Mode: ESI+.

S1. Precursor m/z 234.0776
234.077 100 C7H17NNaO4S+ (precursor)
144.993 59 C3H6NaO3S+ (C4H11NO lost)
112.073 12 C4H11NNaO+ (C3H6O3S lost)
74.061 1
145.057 1
216.100 1
145.039 1
190.051 1
C7H17NNaO4S+; most likely C7H17NO4S as [M+Na]+. No structure assigned. Likely class: Organic sulfonic acids and derivatives. It comes off at 18.5 min.
Ranked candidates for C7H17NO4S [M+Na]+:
C[N+](C)(CCO)CCCS(=O)(=O)[O-] 0.50
not listed 0.50

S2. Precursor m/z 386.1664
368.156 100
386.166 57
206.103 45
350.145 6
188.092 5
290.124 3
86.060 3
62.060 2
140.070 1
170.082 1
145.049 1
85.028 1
C14H28NO11+; most likely C14H27NO11 as [M+H]+. No structure assigned. It comes off at 17.9 min.

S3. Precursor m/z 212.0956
212.095 100 C7H18NO4S+ (precursor)
123.011 41 C3H7O3S+ (C4H11NO lost)
90.091 40 C4H12NO+ (C3H6O3S lost)
72.081 26 C4H10N+ (C3H8O4S lost)
168.069 18 C5H14NO3S+ (C2H4O lost)
41.038 14 C3H5+ (C4H13NO4S lost)
58.065 10 C3H8N+ (C4H10O4S lost)
59.049 10 C3H7O+ (C4H11NO3S lost)
46.065 6 C2H8N+ (C5H10O4S lost)
45.033 4 C2H5O+ (C5H13NO3S lost)
88.076 4 C4H10NO+ (C3H8O3S lost)
86.096 1
166.054 1
44.049 1
130.123 1
The ion is C7H18NO4S+. Likely class: Organic sulfonic acids and derivatives. It comes off at 18.3 min.
Ranked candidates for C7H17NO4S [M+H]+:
C[N+](C)(CCO)CCCS(=O)(=O)[O-] 0.30
not listed 0.70

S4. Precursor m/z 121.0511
121.051 100 C5H5N4+ (precursor)
94.040 44 C4H4N3+ (HCN lost)
67.029 11 C3H3N2+ (C2H2N2 lost)
52.018 3 C3H2N+ (C2H3N3 lost)
43.028 1
[M+H]+ of C5H4N4, probably Purine, c1ncc2nc[nH]c2n1. It comes off at 18.1 min.
Ranked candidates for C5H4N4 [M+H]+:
Purine, c1ncc2nc[nH]c2n1 0.86
not listed 0.14

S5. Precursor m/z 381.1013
219.047 100 C6H12NaO7+ (C6H10O5 lost)
73.028 31 C3H5O2+
61.028 30 C2H5O2+
85.028 20 C4H5O2+
45.034 13 C2H5O+
69.034 12 C4H5O+
185.042 10 C6H10NaO5+ (C6H12O7 lost)
97.029 9 C5H5O2+
381.100 8 C12H22NaO12+ (precursor)
335.094 8 C11H20NaO10+ (CH2O2 lost)
91.039 7 C3H7O3+
43.018 5 C2H3O+
305.083 5 C10H18NaO9+ (C2H4O3 lost)
212.099 3
113.061 3
43.054 3
70.027 3
81.068 3
Likely Lactobionic acid, O=C(O)C(O)C(O)C(OC1OC(CO)C(O)C(O)C1O)C(O)CO or a close isomer (C12H22O12, [M+Na]+). It comes off at 18.3 min.
Ranked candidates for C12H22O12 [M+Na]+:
Lactobionic acid, O=C(O)C(O)C(O)C(OC1OC(CO)C(O)C(O)C1O)C(O)CO 0.22
melibionic acid, O=C(O)C(O)C(O)C(O)C(O)COC1OC(CO)C(O)C(O)C1O 0.13
OCC1OC(OC2C(CO)OC(O)(O)C(O)C2O)C(O)C(O)C1O 0.04
not listed 0.61

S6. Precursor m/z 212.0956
212.095 100 C7H18NO4S+ (precursor)
123.011 38 C3H7O3S+ (C4H11NO lost)
90.091 37 C4H12NO+ (C3H6O3S lost)
72.081 26 C4H10N+ (C3H8O4S lost)
168.069 18 C5H14NO3S+ (C2H4O lost)
41.038 13 C3H5+ (C4H13NO4S lost)
58.065 11 C3H8N+ (C4H10O4S lost)
59.049 10 C3H7O+ (C4H11NO3S lost)
46.065 5 C2H8N+ (C5H10O4S lost)
88.076 5 C4H10NO+ (C3H8O3S lost)
45.033 4 C2H5O+ (C5H13NO3S lost)
130.122 1
166.052 1
86.096 1
44.049 1
70.064 1
The ion is C7H18NO4S+. Likely class: Organic sulfonic acids and derivatives. It comes off at 17.9 min.
Ranked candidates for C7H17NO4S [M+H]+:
C[N+](C)(CCO)CCCS(=O)(=O)[O-] 0.30
not listed 0.70

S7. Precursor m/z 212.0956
212.095 100 C7H18NO4S+ (precursor)
90.091 38 C4H12NO+ (C3H6O3S lost)
123.011 37 C3H7O3S+ (C4H11NO lost)
72.080 27 C4H10N+ (C3H8O4S lost)
168.069 17 C5H14NO3S+ (C2H4O lost)
41.038 14 C3H5+ (C4H13NO4S lost)
58.065 11 C3H8N+ (C4H10O4S lost)
59.049 9 C3H7O+ (C4H11NO3S lost)
46.065 5 C2H8N+ (C5H10O4S lost)
45.033 4 C2H5O+ (C5H13NO3S lost)
88.075 3 C4H10NO+ (C3H8O3S lost)
130.121 1
166.054 1
86.096 1
70.065 1
44.049 1
The ion is C7H18NO4S+. Likely class: Organic sulfonic acids and derivatives. It comes off at 17.4 min.
Ranked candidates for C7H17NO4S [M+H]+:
C[N+](C)(CCO)CCCS(=O)(=O)[O-] 0.30
not listed 0.70

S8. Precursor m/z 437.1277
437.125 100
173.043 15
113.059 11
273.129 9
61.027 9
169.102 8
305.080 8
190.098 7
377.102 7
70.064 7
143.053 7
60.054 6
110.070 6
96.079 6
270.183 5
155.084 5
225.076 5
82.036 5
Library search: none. Formula: undetermined. It comes off at 17.6 min.

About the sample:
Organism or sample type: Mus musculus
Instrument: Agilent 6545 series quadrupole
Preparation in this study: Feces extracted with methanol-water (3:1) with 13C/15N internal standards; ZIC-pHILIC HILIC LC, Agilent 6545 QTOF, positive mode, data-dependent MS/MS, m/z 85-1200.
Time: day 8
Mouse group: A
Material: feces
Strain: C57BL/6
Title: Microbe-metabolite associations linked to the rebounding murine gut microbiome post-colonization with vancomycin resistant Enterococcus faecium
